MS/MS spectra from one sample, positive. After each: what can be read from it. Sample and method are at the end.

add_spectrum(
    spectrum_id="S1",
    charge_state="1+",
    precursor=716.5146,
    peaks=[(103.039,999,"C4H7O3+"),(71.086,330,"C5H11+"),(57.070,299,"C4H9+"),(89.060,262,"C4H9O2+"),(133.086,258,"C6H13O3+"),(85.101,185,"C6H13+"),(87.044,155,"C4H7O2+"),(59.050,110,"C3H7O+"),(147.065,79,"C6H11O4+"),(103.075,69,"C5H11O2+"),(191.092,62,"C8H15O5+"),(69.070,61,"C5H9+"),(117.091,59,"C6H13O2+"),(177.113,47,"C8H17O4+"),(99.117,46,"C7H15+"),(92.064,45),(356.360,43),(307.148,40),(162.986,39),(590.702,39),(139.024,37),(295.966,37)]
)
[M+NH4]+ of C35H70O13; a weak lead is CCCCCCCCCCCCCOCCOCCOCCOCCOCCOCCOCCOCCOCCOCCOCC(=O)O or something close to it. Class: Carboxylic acids and derivatives. Confidence 0.57. Eluted at 5.9 min.
Structure candidates for C35H70O13 [M+NH4]+, most likely first: CCCCCCCCCCCCCOCCOCCOCCOCCOCCOCCOCCOCCOCCOCCOCC(=O)O (57%); not listed (43%)

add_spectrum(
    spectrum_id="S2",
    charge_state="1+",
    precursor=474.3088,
    peaks=[(89.060,999,"C4H9O2+"),(377.326,544,"C21H45O5+"),(133.086,452,"C6H13O3+"),(195.123,330,"C8H19O5+"),(57.070,253,"C4H9+"),(71.086,190,"C5H11+"),(85.101,152,"C6H13+"),(378.330,115),(90.063,84),(151.096,69,"C6H15O4+"),(400.220,59),(169.943,57),(103.978,57),(261.755,55),(401.358,55),(127.848,53),(83.086,50,"C6H11+"),(96.015,47)]
)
[M+NH4]+ of C21H44O8S; a weak lead is CCCCCCCCCCCCCOCCOCCOCCOCCOS(=O)(=O)O or something close to it. Class: Organic sulfuric acids and derivatives. Confidence 0.60. Eluted at 6.5 min.
Structure candidates for C21H44O8S [M+NH4]+, most likely first: CCCCCCCCCCCCCOCCOCCOCCOCCOS(=O)(=O)O (60%); not listed (40%)

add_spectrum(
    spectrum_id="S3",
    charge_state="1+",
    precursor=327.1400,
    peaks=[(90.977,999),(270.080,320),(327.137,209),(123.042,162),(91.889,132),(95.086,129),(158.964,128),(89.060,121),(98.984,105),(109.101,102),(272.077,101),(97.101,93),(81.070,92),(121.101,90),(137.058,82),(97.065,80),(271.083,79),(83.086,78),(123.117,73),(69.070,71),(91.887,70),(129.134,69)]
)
By mass alone: 123.117 C9H15+, 121.101 C9H13+, 109.101 C8H13+, 97.101 C7H13+, 97.065 C6H9O+, 95.086 C7H11+, 89.060 C4H9O2+, 83.086 C6H11+, 81.070 C6H9+, 69.070 C5H9+. Eluted at 6.5 min.

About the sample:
Sample origin: Homo sapiens
MS platform: Q Exactive
Preparation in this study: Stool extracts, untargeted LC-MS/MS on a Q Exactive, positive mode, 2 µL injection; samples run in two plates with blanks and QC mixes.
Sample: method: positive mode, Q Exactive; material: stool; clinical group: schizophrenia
Study: Schizophrenia and aging study
